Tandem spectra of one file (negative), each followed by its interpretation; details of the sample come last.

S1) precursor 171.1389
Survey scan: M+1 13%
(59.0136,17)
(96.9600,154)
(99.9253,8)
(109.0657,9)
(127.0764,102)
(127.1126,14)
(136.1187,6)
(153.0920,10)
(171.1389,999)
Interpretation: Ion C10H19O2-, likely [M-H]- of C10H20O2; structure open. It comes off at 7.4 min. CE 40.

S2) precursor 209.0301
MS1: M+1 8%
(57.0342,176) "C3H5O-"
(59.0135,131) "C2H3O2-"
(72.9930,999) "C2HO3-"
(75.0086,145) "C2H3O3-"
(83.0131,59) "C4H3O2-"
(87.0086,908) "C3H3O3-"
(91.0033,159) "C2H3O4-"
(99.0082,87) "C4H3O3-"
(101.0243,89) "C4H5O3-"
(111.0086,68) "C5H3O3- (CH6O5 lost)"
(112.8814,52)
(118.9982,63) "C3H3O5- (C3H6O3 lost)"
(129.0191,194) "C5H5O4- (CH4O4 lost)"
(147.0294,155) "C5H7O5- (CH2O3 lost)"
(165.0401,105) "C5H9O6- (CO2 lost)"
(190.8478,103)
(191.0199,114) "C6H7O7- (H2O lost)"
Interpretation: [M-H]- of C6H10O8; best candidate, uncertain: Mucic acid, O=C(O)C(O)C(O)C(O)C(O)C(=O)O. (p = 0.57). It comes off at 7.4 min. CE 40.
Possible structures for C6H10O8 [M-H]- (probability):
Mucic acid, O=C(O)C(O)C(O)C(O)C(O)C(=O)O (57%)
2-hydroxy-2-(1,2,3-trihydroxypropyl)propanedioic acid, O=C(O)C(O)(C(=O)O)C(O)C(O)CO (5%)
something else (38%)

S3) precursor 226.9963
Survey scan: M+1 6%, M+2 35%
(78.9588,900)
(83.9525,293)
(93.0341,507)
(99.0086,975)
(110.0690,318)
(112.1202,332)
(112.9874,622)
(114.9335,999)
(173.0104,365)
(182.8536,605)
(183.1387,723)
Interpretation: The ion is C6H8ClO7-. Another ion of the same compound would help confirm this. It comes off at 7.4 min. CE 40.

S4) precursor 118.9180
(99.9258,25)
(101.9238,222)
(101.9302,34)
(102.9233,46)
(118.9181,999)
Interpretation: Reads as inorganic or metal-containing ion. (p = 0.80) The spectrum may be mixed. It comes off at 7.4 min. CE 40.

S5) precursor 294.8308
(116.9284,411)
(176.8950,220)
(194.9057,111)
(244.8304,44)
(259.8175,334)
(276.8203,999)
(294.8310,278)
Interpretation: Reads as inorganic or metal-containing ion. (p = 0.80). It comes off at 7.4 min. CE 40.

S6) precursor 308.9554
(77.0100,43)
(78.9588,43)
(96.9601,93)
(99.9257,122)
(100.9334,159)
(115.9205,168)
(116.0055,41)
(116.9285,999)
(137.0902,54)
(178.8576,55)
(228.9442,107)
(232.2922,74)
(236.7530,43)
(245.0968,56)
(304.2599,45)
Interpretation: Reads as inorganic or metal-containing ion. (p = 0.80). It comes off at 7.4 min. CE 40.

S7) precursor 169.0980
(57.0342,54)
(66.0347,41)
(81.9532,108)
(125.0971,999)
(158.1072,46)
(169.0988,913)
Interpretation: The ion is C8H13N2O2-. The spectrum may be mixed. It comes off at 7.3 min. CE 40.

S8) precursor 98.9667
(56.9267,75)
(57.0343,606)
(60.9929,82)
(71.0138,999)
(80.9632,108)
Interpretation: Formula: undetermined. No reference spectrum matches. The spectrum may be mixed. It comes off at 7.4 min. CE 40.

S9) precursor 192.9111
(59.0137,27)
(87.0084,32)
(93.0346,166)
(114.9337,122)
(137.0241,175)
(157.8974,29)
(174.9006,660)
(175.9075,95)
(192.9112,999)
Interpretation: Reads as inorganic or metal-containing ion. (p = 0.80). It comes off at 7.4 min. CE 40.

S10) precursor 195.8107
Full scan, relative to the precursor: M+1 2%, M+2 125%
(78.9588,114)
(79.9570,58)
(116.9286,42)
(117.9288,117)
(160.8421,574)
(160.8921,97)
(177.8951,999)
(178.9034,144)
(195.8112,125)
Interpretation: Reads as inorganic or metal-containing ion. (p = 0.80). It comes off at 7.4 min. CE 40.

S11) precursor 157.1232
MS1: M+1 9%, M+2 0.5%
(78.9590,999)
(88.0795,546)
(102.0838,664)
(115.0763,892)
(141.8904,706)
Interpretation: Ion C9H17O2-, likely [M-H]- of C9H18O2; structure open. Much of the strong signal is not assigned to this ion. It comes off at 7.4 min. CE 40.

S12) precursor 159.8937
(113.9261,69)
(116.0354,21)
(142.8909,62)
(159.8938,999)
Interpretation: Reads as inorganic or metal-containing ion. (p = 0.80). It comes off at 7.4 min. CE 40.

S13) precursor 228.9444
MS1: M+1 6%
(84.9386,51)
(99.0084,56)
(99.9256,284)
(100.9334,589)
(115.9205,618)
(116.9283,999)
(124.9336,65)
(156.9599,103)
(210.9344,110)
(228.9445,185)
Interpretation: Reads as inorganic or metal-containing ion. (p = 0.80). It comes off at 7.4 min. CE 40.

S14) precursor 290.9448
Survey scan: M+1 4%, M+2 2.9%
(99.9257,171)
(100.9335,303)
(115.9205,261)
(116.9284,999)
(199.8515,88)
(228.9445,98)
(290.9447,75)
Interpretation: Reads as inorganic or metal-containing ion. (p = 0.80). It comes off at 7.4 min. CE 40.

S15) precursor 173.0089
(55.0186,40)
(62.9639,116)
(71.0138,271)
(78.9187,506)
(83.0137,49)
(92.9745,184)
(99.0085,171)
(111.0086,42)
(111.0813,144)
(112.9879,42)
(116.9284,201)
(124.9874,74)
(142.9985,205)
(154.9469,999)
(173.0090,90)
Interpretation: Ion C6H5O6-, likely [M-H]- of C6H6O6; structure open. Much of the strong signal is not assigned to this ion. The spectrum may be mixed. It comes off at 7.4 min. CE 40.

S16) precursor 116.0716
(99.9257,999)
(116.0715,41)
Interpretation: The ion is C5H10NO2-. A better scan would help confirm this. Much of the strong signal is not assigned to this ion. The spectrum may be mixed. It comes off at 7.4 min. CE 40.

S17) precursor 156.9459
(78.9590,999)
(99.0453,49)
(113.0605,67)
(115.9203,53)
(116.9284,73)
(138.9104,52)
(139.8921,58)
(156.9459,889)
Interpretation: Reads as inorganic or metal-containing ion. (p = 0.80) The spectrum may be mixed. It comes off at 7.4 min. CE 40.

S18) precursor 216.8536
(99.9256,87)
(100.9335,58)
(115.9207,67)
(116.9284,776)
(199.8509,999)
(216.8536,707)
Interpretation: Reads as inorganic or metal-containing ion. (p = 0.80). It comes off at 7.4 min. CE 40.

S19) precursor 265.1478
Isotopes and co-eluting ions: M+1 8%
(96.9600,998) "HO4S-"
(265.1468,999) "C12H25O4S- precursor"
Interpretation: Tentatively Dodecyl sulfate, CCCCCCCCCCCCOS(=O)(=O)O or a related isomer (C12H26O4S, [M-H]-). Likely class: Organic sulfuric acids and derivatives. (p = 0.52). It comes off at 7.4 min. CE 40.
Possible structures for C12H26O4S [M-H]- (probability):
Dodecyl sulfate, CCCCCCCCCCCCOS(=O)(=O)O (52%)
something else (48%)

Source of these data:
Acquired on: Thermo Q Exactive HF-X Orbitrap
This injection: run type: pooled QC; method: data-dependent MS/MS, negative mode; chromatography: HILIC; SeQuant ZIC- pHILIC (150 x 2.1mm,5um); material: Brain
Project: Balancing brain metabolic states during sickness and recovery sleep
